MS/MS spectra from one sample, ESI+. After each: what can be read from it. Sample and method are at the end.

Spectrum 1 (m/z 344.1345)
weak (up to 5%) at m/z 219.019 85.029 239.023 98.975 221.013 181.048 164.042.
medium (5 to 25%) at m/z 163.039 [C9H7O3+] 165.055 [C9H9O3+] 148.048 119.048 257.034 237.027.
very strong (over 60%) at m/z 147.044 [C9H7O2+].
Tentatively Coumaroyl Hexoside, O=C(C=Cc1ccc(O)cc1)OC1OC(CO)C(O)C(O)C1O or a related isomer (C15H18O8, [M+NH4]+). Another ion of the same compound would help confirm this. (p = 0.59). RT = 2.0 min

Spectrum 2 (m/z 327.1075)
medium (5 to 25%) at m/z 165.055 [C9H9O3+] 119.050 [C8H7O+] 148.047.
very strong (over 60%) at m/z 147.044 [C9H7O2+].
[M+H]+ of C15H18O8; probably Coumaroyl Hexoside, O=C(C=Cc1ccc(O)cc1)OC1OC(CO)C(O)C(O)C1O or a near isomer. (p = 0.80). RT = 2.0 min.
Possible structures for C15H18O8 [M+H]+ (probability): Coumaroyl Hexoside, O=C(C=Cc1ccc(O)cc1)OC1OC(CO)C(O)C(O)C1O 0.22; O=C(O)C=Cc1ccc(OC2OC(CO)C(O)C(O)C2O)cc1 0.07; O=C(C=Cc1ccccc1O)OC1OC(CO)C(O)C(O)C1O 0.04; O=C(C=Cc1ccc(O)cc1)OCC1OC(O)C(O)C(O)C1O 0.03; O=c1ccc2c(o1)CC(OC1OC(CO)C(O)C(O)C1O)C=C2 0.03; other 0.61

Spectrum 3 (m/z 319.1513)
weak (up to 5%) at m/z 126.067 [C5H8N3O+] 260.122.
medium (5 to 25%) at m/z 231.075 [C10H9N5O2+•] 319.149 [C14H19N6O3+ (precursor)] 233.142 150.056 [C8H8NO2+] 278.127 257.104 [C13H13N4O2+ (CH6N2O lost)] 284.117 132.044 [C8H6NO+] 303.132.
strong (25 to 60%) at m/z 259.118 [C13H15N4O2+ (CH4N2O lost)] 302.126 [C14H16N5O3+ (NH3 lost)].
very strong (over 60%) at m/z 277.129 [C13H17N4O3+ (CH2N2 lost)].
Tentative composition C14H19N6O3+. (p = 0.77). RT = 2.0 min

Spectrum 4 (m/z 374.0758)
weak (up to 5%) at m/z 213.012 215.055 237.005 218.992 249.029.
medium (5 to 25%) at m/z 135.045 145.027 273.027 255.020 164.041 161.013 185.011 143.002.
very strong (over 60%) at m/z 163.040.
Not annotated. RT = 2.1 min

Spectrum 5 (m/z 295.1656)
weak (up to 5%) at m/z 120.053 175.001 133.048.
medium (5 to 25%) at m/z 119.049 [C8H7O+] 208.069 176.041 179.070 [C10H11O3+] 157.040 [C9H5N2O+] 91.054 [C7H7+].
strong (25 to 60%) at m/z 147.045 [C9H7O2+].
very strong (over 60%) at m/z 175.039 207.066 [C11H11O4+ (C4H12N2 lost)].
Composition C15H23N2O4+; not identified further. (p = 0.99). RT = 2.8 min

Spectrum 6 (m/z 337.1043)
weak (up to 5%) at m/z 173.130 114.092 72.082 155.121.
medium (5 to 25%) at m/z 145.028 [C9H5O2+] 135.044 [C8H7O2+] 164.042 177.054 [C10H9O3+] 156.101 337.106 [C18H18NaO5+ (precursor)] 234.111 117.033 [C8H5O+].
very strong (over 60%) at m/z 163.039 [C9H7O3+].
Tentatively Diethylene glycol dibenzoate, O=C(OCCOCCOC(=O)c1ccccc1)c1ccccc1 (C18H18O5, [M+Na]+). Another ion of the same compound would help confirm this. (p = 0.66). RT = 3.0 min

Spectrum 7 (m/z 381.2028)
weak (up to 5%) at m/z 128.107 131.049 72.083 110.096.
medium (5 to 25%) at m/z 202.144 [C10H20NO3+] 164.042 219.171 [C10H23N2O3+] 234.113 [C13H16NO3+] 381.200 [C19H29N2O6+ (precursor)] 289.156 [C16H21N2O3+ (C3H8O3 lost)] 135.045 [C8H7O2+] 145.029 [C9H5O2+].
very strong (over 60%) at m/z 163.039 [C9H7O3+].
C19H29N2O6+; most likely C19H28N2O6 as [M+H]+. No structure assigned. This scan alone may not settle the call. (p = 0.88). RT = 3.2 min.
Possible structures for C19H28N2O6 [M+H]+ (probability): O=C(C=Cc1ccccc1)NCCCCNCC(=O)C(O)C(O)C(O)CO (in silico) 0.15; other 0.85

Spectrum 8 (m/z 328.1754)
weak (up to 5%) at m/z 297.081.
medium (5 to 25%) at m/z 254.101 328.179 [C16H26NO6+ (precursor)] 136.122 311.169 107.087 147.045 [C9H7O2+] 188.058 149.059 180.066 [C9H10NO3+] 163.041 140.035 [C6H6NO3+].
strong (25 to 60%) at m/z 310.166 [C16H24NO5+ (H2O lost)].
very strong (over 60%) at m/z 135.117 [C10H15+].
Tentative composition C16H26NO6+. Another ion of the same compound would help confirm this. (p = 0.67). RT = 3.2 min

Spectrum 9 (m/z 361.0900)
weak (up to 5%) at m/z 239.024.
medium (5 to 25%) at m/z 148.047 119.051 343.077 257.035 197.038 91.054 [C7H7+] 249.028 169.026 [C9H6NaO2+] 179.029 189.005.
strong (25 to 60%) at m/z 215.054.
very strong (over 60%) at m/z 361.090 [C16H18NaO8+ (precursor)] 147.044 [C9H7O2+].
Tentatively O=C(C=Cc1ccc(O)cc1)OC1CC(O)(C(=O)O)CC(O)C1O or a related isomer (C16H18O8, [M+Na]+). This scan alone may not settle the call. (p = 0.70). RT = 3.2 min.
Possible structures for C16H18O8 [M+Na]+ (probability): O=C(C=Cc1ccc(O)cc1)OC1CC(O)(C(=O)O)CC(O)C1O 0.36; 4-P-Coumaroylquinic acid, O=C(C=Cc1ccc(O)cc1)OC1C(O)CC(O)(C(=O)O)CC1O 0.10; O=C(C=Cc1ccc(O)cc1)OC(=O)C1(O)CC(O)C(O)C(O)C1 0.03; other 0.51

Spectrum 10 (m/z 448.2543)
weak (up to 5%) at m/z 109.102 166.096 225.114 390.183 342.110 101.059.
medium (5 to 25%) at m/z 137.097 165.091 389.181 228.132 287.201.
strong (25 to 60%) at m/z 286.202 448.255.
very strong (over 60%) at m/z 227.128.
Mass differences fit C3H9N to 389.181, C6H10O5 to 286.202. RT = 3.3 min

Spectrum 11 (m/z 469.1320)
weak (up to 5%) at m/z 337.091 [C14H18NaO8+] 175.038 [C8H8NaO3+] 318.087 437.100 185.042 [C6H10NaO5+] 229.066 [C17H9O+] 219.020 253.077 183.149 338.098 319.092 163.042.
strong (25 to 60%) at m/z 317.084 [C11H18NaO9+].
very strong (over 60%) at m/z 469.131 [C19H26NaO12+ (precursor)].
[M+Na]+ of C19H26O12; probably Gaultherin, COC(=O)c1ccccc1OC1OC(COC2OCC(O)C(O)C2O)C(O)C(O)C1O or a near isomer. Likely class: Organooxygen compounds. (p = 0.87). RT = 3.4 min.
Possible structures for C19H26O12 [M+Na]+ (probability): Gaultherin, COC(=O)c1ccccc1OC1OC(COC2OCC(O)C(O)C2O)C(O)C(O)C1O 0.39; other 0.61

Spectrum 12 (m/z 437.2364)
weak (up to 5%) at m/z 145.024 351.216 273.074 133.101 [C10H13+] 349.043 147.046.
medium (5 to 25%) at m/z 151.039 [C8H7O3+] 163.037.
very strong (over 60%) at m/z 437.236 [C18H38NaO10+ (precursor)].
Tentatively Nonaethylene glycol, OCCOCCOCCOCCOCCOCCOCCOCCOCCO (C18H38O10, [M+Na]+). Another ion of the same compound would help confirm this. (p = 0.59). RT = 3.5 min

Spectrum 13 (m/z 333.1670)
weak (up to 5%) at m/z 151.062 [C6H7N4O+].
medium (5 to 25%) at m/z 284.114 [C14H14N5O2+ (CH7NO lost)] 292.148 333.166 [C15H21N6O3+ (precursor)] 260.121 164.071 [C9H10NO2+] 132.045 [C8H6NO+] 230.092 [C12H12N3O2+] 303.127 246.097.
strong (25 to 60%) at m/z 302.125 [C14H16N5O3+ (CH5N lost)] 245.092 [C13H13N2O3+ (C2H8N4 lost)].
very strong (over 60%) at m/z 291.145 [C14H19N4O3+ (CH2N2 lost)] 259.119 [C13H15N4O2+ (C2H6N2O lost)].
C15H21N6O3+; most likely C15H20N6O3 as [M+H]+. No structure assigned. (p = 0.71). RT = 3.6 min

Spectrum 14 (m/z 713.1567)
weak (up to 5%) at m/z 159.029 145.050 109.029 305.056.
medium (5 to 25%) at m/z 304.053 466.106 127.039 [C6H7O3+].
strong (25 to 60%) at m/z 465.103 [C21H21O12+].
very strong (over 60%) at m/z 303.050 [C15H11O7+].
Tentatively O=C(O)CC(=O)OCC1OC(Oc2c(-c3ccc(OC4OC(CO)C(O)C(O)C4O)c(O)c3)oc3cc(O)cc(O)c3c2=O)C(O)C(O)C1O or a related isomer (C30H32O20, [M+H]+). (p = 0.53). RT = 3.6 min.
Possible structures for C30H32O20 [M+H]+ (probability): O=C(O)CC(=O)OCC1OC(Oc2c(-c3ccc(OC4OC(CO)C(O)C(O)C4O)c(O)c3)oc3cc(O)cc(O)c3c2=O)C(O)C(O)C1O 0.13; other 0.87

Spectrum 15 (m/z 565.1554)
medium (5 to 25%) at m/z 380.087.
strong (25 to 60%) at m/z 325.071 [C18H13O6+] 397.092 [C21H17O8+] 337.071 [C19H13O6+] 409.091 355.082 [C19H15O7+] 451.103 [C24H19O9+] 439.102 [C23H19O9+] 421.091 [C23H17O8+] 391.082 529.132 445.113 [C22H21O10+] 469.115 [C24H21O10+ (C2H8O4 lost)].
very strong (over 60%) at m/z 379.082.
Composition C26H29O14+; not identified further. Likely class: Flavonoids. (p = 1.00). RT = 3.6 min

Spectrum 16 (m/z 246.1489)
weak (up to 5%) at m/z 95.050 95.086.
medium (5 to 25%) at m/z 93.071 [C7H9+] 125.116 105.034 [C7H5O+] 91.056.
very strong (over 60%) at m/z 124.112 [C8H14N+] 246.149 [C15H20NO2+ (precursor)].
Tentatively 3beta-Benzoyloxytropane, CN1C2CCC1CC(OC(=O)c1ccccc1)C2 (C15H19NO2, [M+H]+). Likely class: Benzene and substituted derivatives. (p = 0.65). RT = 3.7 min.
Possible structures for C15H19NO2 [M+H]+ (probability): 3beta-Benzoyloxytropane, CN1C2CCC1CC(OC(=O)c1ccccc1)C2 0.65; other 0.35

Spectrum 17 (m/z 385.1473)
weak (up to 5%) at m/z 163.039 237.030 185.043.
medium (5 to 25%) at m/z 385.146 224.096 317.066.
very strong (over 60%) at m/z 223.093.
Composition C16H26NaO9+; not identified further. This scan alone may not settle the call. RT = 3.8 min

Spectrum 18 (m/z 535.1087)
medium (5 to 25%) at m/z 311.055 [C17H11O6+] 535.107 [C24H23O14+ (precursor)] 353.069 455.107 395.075 [C21H15O8+] 413.083 163.038 [C9H7O3+] 359.078 [C18H15O8+] 517.095 327.046 300.057.
strong (25 to 60%) at m/z 330.070.
very strong (over 60%) at m/z 329.066 [C17H13O7+] 299.055 [C16H11O6+].
Tentatively O=C(O)CC(=O)OC1C(c2c(O)cc(O)c3c(=O)cc(-c4ccc(O)c(O)c4)oc23)OC(CO)C(O)C1O or a related isomer (C24H22O14, [M+H]+). (p = 0.50). RT = 3.8 min.
Possible structures for C24H22O14 [M+H]+ (probability): O=C(O)CC(=O)OC1C(c2c(O)cc(O)c3c(=O)cc(-c4ccc(O)c(O)c4)oc23)OC(CO)C(O)C1O 0.35; O=C(O)CC(=O)OCC1OC(c2c(O)cc3oc(-c4ccc(O)c(O)c4)cc(=O)c3c2O)C(O)C(O)C1O 0.10; O=C(O)CC(=O)OC1C(c2c(O)cc3oc(-c4ccc(O)c(O)c4)cc(=O)c3c2O)OC(CO)C(O)C1O (in silico) 0.03; other 0.52

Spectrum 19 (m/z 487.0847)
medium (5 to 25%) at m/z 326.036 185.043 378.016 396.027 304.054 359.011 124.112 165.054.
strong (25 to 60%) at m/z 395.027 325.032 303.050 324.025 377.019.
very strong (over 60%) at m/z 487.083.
Composition C21H20NaO12+; not identified further. RT = 3.8 min

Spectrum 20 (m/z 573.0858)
medium (5 to 25%) at m/z 324.025 [C15H9NaO7+•] 271.043 [C9H12NaO8+] 377.022 304.055 487.086 [C21H20NaO12+ (C3H2O3 lost)] 503.048 [C22H15O14+ (C2H7NaO lost)] 530.097 326.035 396.031.
strong (25 to 60%) at m/z 325.032 [C15H10NaO7+] 529.096 [C23H22NaO13+ (CO2 lost)] 395.029.
very strong (over 60%) at m/z 573.085 [C24H22NaO15+ (precursor)] 303.050 [C15H11O7+].
[M+Na]+ of C24H22O15; probably Quercetin 3-O-malonylglucoside, O=C(O)CC(=O)OCC1OC(Oc2c(-c3ccc(O)c(O)c3)oc3cc(O)cc(O)c3c2=O)C(O)C(O)C1O or a near isomer. (p = 0.88). RT = 3.9 min

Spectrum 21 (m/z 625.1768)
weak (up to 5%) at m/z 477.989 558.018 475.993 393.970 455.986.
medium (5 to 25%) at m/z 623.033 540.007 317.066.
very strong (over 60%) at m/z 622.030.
Composition C28H33O16+; not identified further. Some main peaks are unassigned, so the spectrum may be mixed. RT = 4.0 min

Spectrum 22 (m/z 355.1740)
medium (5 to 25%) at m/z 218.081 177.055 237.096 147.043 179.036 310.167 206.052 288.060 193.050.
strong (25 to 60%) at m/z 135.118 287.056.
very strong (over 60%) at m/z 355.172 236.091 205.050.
Tentative composition C16H28NaO7+. Another ion of the same compound would help confirm this. Some main peaks are unassigned, so the spectrum may be mixed. RT = 4.1 min

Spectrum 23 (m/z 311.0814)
weak (up to 5%) at m/z 230.079 127.050 [C5H7N2O2+] 141.052.
medium (5 to 25%) at m/z 311.081 [C12H15N4O4S+ (precursor)] 92.050 [C6H6N+ from *c1ccc(N)cc1] 245.103 [C12H13N4O2+ (H2O2S lost)] 218.023 [C6H8N3O4S+ from *S(=O)(=O)Nc1cc(OC)nc(OC)n1] 154.062 [C6H8N3O2+ from *Nc1cc(OC)nc(OC)n1] 155.069 173.058 157.080.
strong (25 to 60%) at m/z 156.012 [C6H6NO2S+ from *S(=O)(=O)c1ccc(N)cc1] 108.045 [C6H6NO+].
very strong (over 60%) at m/z 156.077 [C6H10N3O2+ from *Nc1cc(OC)nc(OC)n1].
Likely Sulfadimethoxine, COc1cc(NS(=O)(=O)c2ccc(N)cc2)nc(OC)n1 (C12H14N4O4S, [M+H]+). Likely class: Benzene and substituted derivatives. (p = 0.79). RT = 4.4 min.
Possible structures for C12H14N4O4S [M+H]+ (probability): Sulfadimethoxine, COc1cc(NS(=O)(=O)c2ccc(N)cc2)nc(OC)n1 0.79; sulphamoprine, COc1cc(OC)nc(NS(=O)(=O)c2ccc(N)cc2)n1 0.09; Sulfadoxine, COc1ncnc(NS(=O)(=O)c2ccc(N)cc2)c1OC 0.05; other 0.07

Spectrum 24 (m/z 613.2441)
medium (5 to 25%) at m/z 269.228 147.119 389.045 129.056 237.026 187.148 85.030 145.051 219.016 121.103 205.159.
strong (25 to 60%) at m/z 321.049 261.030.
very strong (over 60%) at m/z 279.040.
Unknown. RT = 4.6 min

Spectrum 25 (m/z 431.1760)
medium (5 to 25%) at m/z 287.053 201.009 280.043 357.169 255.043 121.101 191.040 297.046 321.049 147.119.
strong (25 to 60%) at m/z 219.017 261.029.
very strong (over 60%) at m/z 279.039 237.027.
By mass alone: 121.101 C9H13+. RT = 4.6 min

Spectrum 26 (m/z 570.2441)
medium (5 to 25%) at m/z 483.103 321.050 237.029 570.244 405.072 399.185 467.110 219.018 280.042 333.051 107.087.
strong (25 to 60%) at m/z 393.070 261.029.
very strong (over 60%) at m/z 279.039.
No confident match or formula. RT = 4.7 min

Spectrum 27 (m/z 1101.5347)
medium (5 to 25%) at m/z 325.114 [C12H21O10+] 255.086 [C12H15O6+] 85.030 [C4H5O2+] 272.246 149.133 [C11H17+] 310.122 127.039 [C6H7O3+].
strong (25 to 60%) at m/z 271.243 [C20H31+] 129.055 [C6H9O3+] 163.061 [C6H11O5+] 145.050 [C6H9O4+] 273.097 [C12H17O7+].
very strong (over 60%) at m/z 147.066 [C6H11O4+] 309.118 [C12H21O9+].
Tentatively C=CC(C)(CCC=C(C)CCC=C(C)CCC=C(C)COC1OC(COC2OC(C)C(O)C(O)C2O)C(O)C(O)C1OC1OC(CO)C(O)C(O)C1O)OC1OC(CO)C(OC2OC(CO)C(O)C(O)C2O)C(O)C1O or a related isomer (C50H84O26, [M+H]+). (p = 0.53). RT = 4.8 min.
Possible structures for C50H84O26 [M+H]+ (probability): C=CC(C)(CCC=C(C)CCC=C(C)CCC=C(C)COC1OC(COC2OC(C)C(O)C(O)C2O)C(O)C(O)C1OC1OC(CO)C(O)C(O)C1O)OC1OC(CO)C(O)C(O)C1OC1OC(CO)C(O)C(O)C1O 0.20; Capsianoside III, C=CC(C)(CCC=C(C)CCC=C(C)CCC=C(C)COC1OC(CO)C(O)C(O)C1OC1OC(COC2OC(C)C(O)C(O)C2O)C(O)C(O)C1O)OC1OC(CO)C(O)C(O)C1OC1OC(CO)C(O)C(O)C1O 0.17; C=CC(C)(CCC=C(C)CCC=C(C)CCC=C(C)COC1OC(COC2OC(C)C(O)C(O)C2O)C(O)C(O)C1OC1OC(CO)C(O)C(O)C1O)OC1OC(CO)C(OC2OC(CO)C(O)C(O)C2O)C(O)C1O 0.05; C=CC(C)(CCC=C(C)CCC=C(C)C(O)CC=C(C)COC1OC(COC2OC(C)C(O)C(O)C2O)C(OC2OC(C)C(O)C(O)C2O)C(O)C1O)OC1OC(CO)C(O)C(O)C1OC1OC(CO)C(O)C(O)C1O 0.04; other 0.54

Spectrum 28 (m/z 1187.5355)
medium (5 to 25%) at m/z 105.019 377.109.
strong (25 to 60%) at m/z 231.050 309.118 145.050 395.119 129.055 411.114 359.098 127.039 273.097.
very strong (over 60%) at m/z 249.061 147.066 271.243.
By mass alone: 129.055 C6H9O3+, 127.039 C6H7O3+, 105.019 C3H5O4+. RT = 4.9 min

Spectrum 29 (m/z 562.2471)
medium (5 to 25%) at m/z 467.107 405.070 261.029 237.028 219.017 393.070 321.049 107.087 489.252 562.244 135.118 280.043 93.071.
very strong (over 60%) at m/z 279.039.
By mass alone: 135.118 C10H15+, 93.071 C7H9+. RT = 5.0 min

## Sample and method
Source given for the study: food metagenome
Instrument: maXis
Preparation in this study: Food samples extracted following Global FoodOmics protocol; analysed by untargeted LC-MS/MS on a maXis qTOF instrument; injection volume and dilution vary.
This injection: method: dilution 1x; material: thai pepper
Project: GFOP - subsets - Qemistree
